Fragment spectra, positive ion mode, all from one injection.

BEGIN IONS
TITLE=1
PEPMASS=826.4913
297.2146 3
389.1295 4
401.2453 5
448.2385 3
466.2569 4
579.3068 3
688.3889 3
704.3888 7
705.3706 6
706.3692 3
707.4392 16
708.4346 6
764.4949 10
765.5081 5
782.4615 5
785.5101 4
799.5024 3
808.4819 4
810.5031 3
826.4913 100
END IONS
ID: C42H69N5NaO10+; most likely C42H69N5O10 as [M+Na]+. No structure assigned. Class: Peptidomimetics. This ion alone may not settle the call. (p = 0.86). It comes off at 6.3 min.
Fragment ions: m/z 826.4913 C42H69N5NaO10+ (precursor) | m/z 808.4819 C42H67N5NaO9+ (loss of H2O) | m/z 782.4615 C40H65N5NaO9+ (loss of C2H4O) | m/z 764.4949 C41H67N5NaO7+ (loss of CH2O3) | m/z 297.2146 C14H30N2NaO3+

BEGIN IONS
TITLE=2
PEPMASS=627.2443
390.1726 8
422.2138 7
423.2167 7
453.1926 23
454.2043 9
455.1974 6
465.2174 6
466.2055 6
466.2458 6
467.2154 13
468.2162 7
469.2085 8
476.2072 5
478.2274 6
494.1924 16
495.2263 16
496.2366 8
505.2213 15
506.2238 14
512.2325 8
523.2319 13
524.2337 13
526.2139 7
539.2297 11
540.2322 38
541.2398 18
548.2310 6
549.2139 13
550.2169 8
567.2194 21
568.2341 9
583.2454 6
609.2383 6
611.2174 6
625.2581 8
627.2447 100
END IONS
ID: Ion formula probably C34H35N4O8+. (p = 0.60). It comes off at 6.6 min.
Fragment ions: m/z 627.2447 C34H35N4O8+ (precursor) | m/z 567.2194 C32H31N4O6+ (loss of C2H4O2) | m/z 550.2169 C29H32N3O8+ (loss of C5H3N) | m/z 549.2139 C32H29N4O5+ (loss of C2H6O3) | m/z 539.2297 C31H31N4O5+ (loss of C3H4O3) | m/z 496.2366 C31H32N2O4+• | m/z 495.2263 C31H31N2O4+ (loss of C3H4N2O4) | m/z 476.2072 C28H30NO6+ (loss of C6H5N3O2) | m/z 468.2162 C30H30NO4+ (loss of C4H5N3O4) | m/z 467.2154 C26H31N2O6+ (loss of C8H4N2O2) | m/z 466.2458 C30H32N3O2+ (loss of C4H3NO6) | m/z 465.2174 C30H29N2O3+ (loss of C4H6N2O5)

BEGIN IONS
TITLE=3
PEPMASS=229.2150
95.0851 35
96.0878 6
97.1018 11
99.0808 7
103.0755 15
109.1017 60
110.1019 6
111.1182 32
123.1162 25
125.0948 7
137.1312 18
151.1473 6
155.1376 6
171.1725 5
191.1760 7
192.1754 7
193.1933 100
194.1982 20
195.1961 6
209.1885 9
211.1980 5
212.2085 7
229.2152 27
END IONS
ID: Ion formula probably C14H29O2+. This spectrum alone may not be enough to confirm it. It comes off at 6.8 min.

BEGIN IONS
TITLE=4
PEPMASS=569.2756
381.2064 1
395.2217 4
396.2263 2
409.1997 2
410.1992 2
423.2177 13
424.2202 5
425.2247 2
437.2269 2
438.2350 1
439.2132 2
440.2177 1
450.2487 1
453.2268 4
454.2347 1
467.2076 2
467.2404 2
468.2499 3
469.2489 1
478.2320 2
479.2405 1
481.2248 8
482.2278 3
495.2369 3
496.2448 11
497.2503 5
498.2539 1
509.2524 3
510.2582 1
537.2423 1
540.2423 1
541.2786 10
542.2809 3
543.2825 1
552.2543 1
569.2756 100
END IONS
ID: Mass differences fit CO to 541.2786, C2H4O2 to 509.2524, C6H10O4 to 423.2177. It comes off at 6.9 min.

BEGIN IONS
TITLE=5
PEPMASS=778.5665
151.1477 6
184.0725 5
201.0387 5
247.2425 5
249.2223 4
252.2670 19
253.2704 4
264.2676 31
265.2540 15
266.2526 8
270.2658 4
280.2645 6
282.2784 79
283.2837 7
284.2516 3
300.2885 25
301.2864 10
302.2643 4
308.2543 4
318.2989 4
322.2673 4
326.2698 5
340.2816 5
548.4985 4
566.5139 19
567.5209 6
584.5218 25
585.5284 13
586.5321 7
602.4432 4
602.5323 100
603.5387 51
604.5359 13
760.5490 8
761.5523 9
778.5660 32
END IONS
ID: Mass differences fit C6H8O6 to 602.5323. Low-mass fragments fit 151.1477 C11H19+. It comes off at 9.0 min.

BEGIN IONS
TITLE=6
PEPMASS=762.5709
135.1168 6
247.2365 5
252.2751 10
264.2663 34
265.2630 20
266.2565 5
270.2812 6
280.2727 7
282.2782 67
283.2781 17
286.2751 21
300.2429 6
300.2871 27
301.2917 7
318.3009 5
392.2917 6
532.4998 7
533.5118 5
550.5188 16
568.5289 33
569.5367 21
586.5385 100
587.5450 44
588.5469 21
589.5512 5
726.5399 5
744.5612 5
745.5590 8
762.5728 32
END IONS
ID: Mass differences fit C6H8O6 to 586.5385. Low-mass fragments fit 135.1168 C10H15+. It comes off at 9.5 min.

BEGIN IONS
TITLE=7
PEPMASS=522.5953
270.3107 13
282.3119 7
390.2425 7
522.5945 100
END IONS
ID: Ion formula C36H76N+; adduct and structure open. It comes off at 10.1 min.

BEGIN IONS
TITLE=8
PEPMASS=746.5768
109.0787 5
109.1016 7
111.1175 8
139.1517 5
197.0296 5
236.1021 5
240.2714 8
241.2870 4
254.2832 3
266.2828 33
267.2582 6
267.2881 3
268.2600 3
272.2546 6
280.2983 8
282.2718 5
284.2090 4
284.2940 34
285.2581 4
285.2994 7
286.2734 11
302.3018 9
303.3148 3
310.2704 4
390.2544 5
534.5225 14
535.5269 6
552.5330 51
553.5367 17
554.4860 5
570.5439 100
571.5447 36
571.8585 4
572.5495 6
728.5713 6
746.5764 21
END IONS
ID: Mass differences fit C6H8O6 to 570.5439. Low-mass fragments fit 109.1016 C8H13+. It comes off at 10.1 min.

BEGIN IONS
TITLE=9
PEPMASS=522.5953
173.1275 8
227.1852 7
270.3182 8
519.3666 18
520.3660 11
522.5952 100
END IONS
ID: Ion formula probably C36H76N+. It comes off at 10.2 min.

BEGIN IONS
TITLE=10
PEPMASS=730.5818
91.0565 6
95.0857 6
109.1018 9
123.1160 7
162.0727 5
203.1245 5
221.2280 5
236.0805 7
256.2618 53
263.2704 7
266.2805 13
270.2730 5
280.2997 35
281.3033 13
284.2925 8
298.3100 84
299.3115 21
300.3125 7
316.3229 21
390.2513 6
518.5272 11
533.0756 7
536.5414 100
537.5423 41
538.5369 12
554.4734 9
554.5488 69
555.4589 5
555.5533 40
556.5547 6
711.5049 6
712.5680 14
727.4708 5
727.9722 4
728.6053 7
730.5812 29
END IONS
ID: C41H80NO9+; most likely C41H79NO9 as [M+H]+. No structure assigned. (p = 0.81). It comes off at 10.6 min.
Possible structures for C41H79NO9 [M+H]+ (probability): CCCCCCCCCCCCCCCCC(O)C(COC1OC(C(=O)O)C(O)C(O)C1O)NC(=O)CCCCCCCCCCCCCCC (in silico) (13%) | not listed (87%)
Fragment ions: m/z 730.5812 C41H80NO9+ (precursor) | m/z 712.5680 C41H78NO8+ (loss of H2O) | m/z 555.4589 C33H63O6+ (loss of C8H17NO3) | m/z 554.5488 C35H72NO3+ (loss of C6H8O6) | m/z 554.4734 C33H64NO5+ (loss of C8H16O4) | m/z 518.5272 C35H68NO+ | m/z 298.3100 C19H40NO+ | m/z 284.2925 C18H38NO+ | m/z 280.2997 C19H38N+ | m/z 256.2618 C16H34NO+ | m/z 123.1160 C9H15+ | m/z 109.1018 C8H13+ | m/z 95.0857 C7H11+

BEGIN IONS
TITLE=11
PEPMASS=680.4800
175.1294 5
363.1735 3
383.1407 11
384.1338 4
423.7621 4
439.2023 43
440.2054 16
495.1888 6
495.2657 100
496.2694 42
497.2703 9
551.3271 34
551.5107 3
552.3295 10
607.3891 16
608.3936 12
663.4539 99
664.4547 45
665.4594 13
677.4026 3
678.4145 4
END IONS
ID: Likely Tris(2,4-di-tert-butylphenyl)phosphate, CC(C)(C)c1ccc(OP(=O)(Oc2ccc(C(C)(C)C)cc2C(C)(C)C)Oc2ccc(C(C)(C)C)cc2C(C)(C)C)c(C(C)(C)C)c1 (C42H63O4P, [M+NH4]+). Class: Organic phosphoric acids and derivatives. (p = 0.78). It comes off at 11.7 min.
Possible structures for C42H63O4P [M+NH4]+ (probability): Tris(2,4-di-tert-butylphenyl)phosphate, CC(C)(C)c1ccc(OP(=O)(Oc2ccc(C(C)(C)C)cc2C(C)(C)C)Oc2ccc(C(C)(C)C)cc2C(C)(C)C)c(C(C)(C)C)c1 (78%) | not listed (22%)
Fragment ions: m/z 663.4539 C42H64O4P+ (loss of NH3) | m/z 607.3891 C38H56O4P+ (loss of C4H11N) | m/z 551.3271 C34H48O4P+ (loss of C8H19N) | m/z 495.2657 C30H40O4P+ (loss of C12H27N) | m/z 439.2023 C26H32O4P+ | m/z 384.1338 C21H23NO4P+ | m/z 383.1407 C22H24O4P+

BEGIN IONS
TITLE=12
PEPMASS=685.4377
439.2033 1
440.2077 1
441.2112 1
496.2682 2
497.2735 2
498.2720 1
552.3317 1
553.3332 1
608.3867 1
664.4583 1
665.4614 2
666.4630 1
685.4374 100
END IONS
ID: Ion formula probably C42H63NaO4P+. It comes off at 11.7 min.

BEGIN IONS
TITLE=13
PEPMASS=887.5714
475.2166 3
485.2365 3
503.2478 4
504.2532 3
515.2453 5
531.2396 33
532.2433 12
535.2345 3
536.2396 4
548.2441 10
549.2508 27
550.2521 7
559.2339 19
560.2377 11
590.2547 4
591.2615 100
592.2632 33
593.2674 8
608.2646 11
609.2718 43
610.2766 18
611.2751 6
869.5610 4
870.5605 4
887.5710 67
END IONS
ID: Ion formula probably C55H75N4O6+. This scan alone may not settle the call. (p = 0.63). It comes off at 11.8 min.
Possible structures for C55H74N4O6 [M+H]+ (probability): Bacteriochlorophyll B, CC=C1c2cc3[nH]c4c(c3C)C(=O)C(C(=O)OC)c4c3nc(cc4[nH]c(cc(n2)C1C)c(C(C)=O)c4C)C(C)C3CCC(=O)OCC=C(C)CCCC(C)CCCC(C)CCCC(C)C (20%) | not listed (80%)
Fragment ions: m/z 887.5710 C55H75N4O6+ (precursor) | m/z 609.2718 C35H37N4O6+ | m/z 591.2615 C35H35N4O5+ | m/z 560.2377 C34H32N4O4+• | m/z 559.2339 C34H31N4O4+ | m/z 549.2508 C33H33N4O4+ | m/z 548.2441 C35H34NO5+ | m/z 536.2396 C34H34NO5+ | m/z 531.2396 C33H31N4O3+ | m/z 515.2453 C33H31N4O2+

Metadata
Species: Alcyonacea (coral)
MS platform: maXis 4G
Preparation in this study: Extracts analysed on a maXis 4G Q-TOF mass spectrometer.
Study design: Extracts of coral samples and some cyanobacterial collections were profiled by LC-MS/MS for a GNPS molecular networking survey.
Material: coral extract
Method: maXis 4G, LC-MS/MS
Study: SIO coral
Keywords: coral
